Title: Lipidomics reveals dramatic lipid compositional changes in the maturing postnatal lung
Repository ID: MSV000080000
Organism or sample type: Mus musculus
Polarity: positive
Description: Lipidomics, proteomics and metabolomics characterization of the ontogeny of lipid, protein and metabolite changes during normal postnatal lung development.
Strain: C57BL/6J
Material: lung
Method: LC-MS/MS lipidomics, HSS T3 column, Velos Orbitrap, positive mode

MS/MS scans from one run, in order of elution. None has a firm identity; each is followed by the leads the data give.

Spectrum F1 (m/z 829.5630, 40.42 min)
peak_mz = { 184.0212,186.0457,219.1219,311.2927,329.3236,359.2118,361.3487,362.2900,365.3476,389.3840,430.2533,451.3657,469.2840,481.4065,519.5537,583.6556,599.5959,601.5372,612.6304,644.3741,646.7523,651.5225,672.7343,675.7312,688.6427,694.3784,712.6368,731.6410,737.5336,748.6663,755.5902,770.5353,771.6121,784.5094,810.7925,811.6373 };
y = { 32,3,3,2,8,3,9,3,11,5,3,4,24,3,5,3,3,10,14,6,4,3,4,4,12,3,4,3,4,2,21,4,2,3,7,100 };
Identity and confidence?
Tentative composition C44H82N2O10P+. Much of the strong signal is not assigned to this ion.

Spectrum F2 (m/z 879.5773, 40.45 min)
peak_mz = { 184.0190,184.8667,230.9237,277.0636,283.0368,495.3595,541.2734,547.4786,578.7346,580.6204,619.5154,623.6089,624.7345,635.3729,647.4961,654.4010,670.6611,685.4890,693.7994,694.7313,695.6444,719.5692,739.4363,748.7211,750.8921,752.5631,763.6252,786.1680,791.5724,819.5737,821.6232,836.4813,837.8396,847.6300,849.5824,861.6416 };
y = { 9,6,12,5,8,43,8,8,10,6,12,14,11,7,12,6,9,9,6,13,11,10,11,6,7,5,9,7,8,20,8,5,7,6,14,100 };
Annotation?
Tentative composition C48H84N2O10P+. This ion alone may not settle the call.

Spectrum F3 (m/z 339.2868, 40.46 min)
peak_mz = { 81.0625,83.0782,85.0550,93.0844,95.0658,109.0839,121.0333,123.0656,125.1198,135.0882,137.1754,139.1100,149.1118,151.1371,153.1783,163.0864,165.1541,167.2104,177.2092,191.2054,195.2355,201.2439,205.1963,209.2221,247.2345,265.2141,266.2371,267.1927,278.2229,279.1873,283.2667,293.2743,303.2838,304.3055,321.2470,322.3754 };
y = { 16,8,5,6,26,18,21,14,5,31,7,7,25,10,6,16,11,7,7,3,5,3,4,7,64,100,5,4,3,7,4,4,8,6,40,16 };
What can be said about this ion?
Tentative composition C21H39O3+. Much of the strong signal is not assigned to this ion.

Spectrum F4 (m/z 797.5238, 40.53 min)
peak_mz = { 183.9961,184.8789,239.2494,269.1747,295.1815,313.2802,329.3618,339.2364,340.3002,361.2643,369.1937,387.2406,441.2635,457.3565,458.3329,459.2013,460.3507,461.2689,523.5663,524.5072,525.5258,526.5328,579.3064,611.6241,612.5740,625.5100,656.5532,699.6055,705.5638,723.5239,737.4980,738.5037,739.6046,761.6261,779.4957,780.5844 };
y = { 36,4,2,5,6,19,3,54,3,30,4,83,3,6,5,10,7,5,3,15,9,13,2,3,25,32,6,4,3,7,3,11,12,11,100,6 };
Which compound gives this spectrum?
Tentative composition C44H78O10P+. A better scan would help confirm this.

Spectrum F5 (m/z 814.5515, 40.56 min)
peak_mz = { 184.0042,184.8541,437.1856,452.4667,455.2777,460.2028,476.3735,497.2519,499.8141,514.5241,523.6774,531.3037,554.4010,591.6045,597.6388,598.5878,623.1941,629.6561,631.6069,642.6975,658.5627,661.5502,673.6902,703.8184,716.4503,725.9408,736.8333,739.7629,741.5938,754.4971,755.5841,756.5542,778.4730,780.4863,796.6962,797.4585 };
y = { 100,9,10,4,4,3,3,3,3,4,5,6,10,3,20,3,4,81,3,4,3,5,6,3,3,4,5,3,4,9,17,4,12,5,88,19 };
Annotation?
Tentative composition C44H81NO10P+. Much of the strong signal is not assigned to this ion.

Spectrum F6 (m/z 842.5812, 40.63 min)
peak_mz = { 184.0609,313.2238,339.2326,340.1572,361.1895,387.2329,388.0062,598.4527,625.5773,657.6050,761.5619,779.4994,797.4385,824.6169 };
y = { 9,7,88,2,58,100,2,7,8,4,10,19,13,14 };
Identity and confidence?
Tentative composition C46H85NO10P+. A better scan would help confirm this.

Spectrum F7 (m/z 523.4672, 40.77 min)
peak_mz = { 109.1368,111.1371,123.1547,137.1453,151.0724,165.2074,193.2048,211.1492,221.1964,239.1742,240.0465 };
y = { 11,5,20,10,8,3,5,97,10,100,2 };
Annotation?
Ion formula C33H63O4+; adduct and structure open. A better scan would help confirm this.

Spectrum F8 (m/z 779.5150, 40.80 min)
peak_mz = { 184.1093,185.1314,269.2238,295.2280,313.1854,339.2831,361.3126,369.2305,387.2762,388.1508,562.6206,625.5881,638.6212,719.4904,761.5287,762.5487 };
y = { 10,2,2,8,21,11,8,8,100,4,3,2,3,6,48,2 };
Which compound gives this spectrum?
Tentative composition C44H76O9P+. This ion alone may not settle the call.
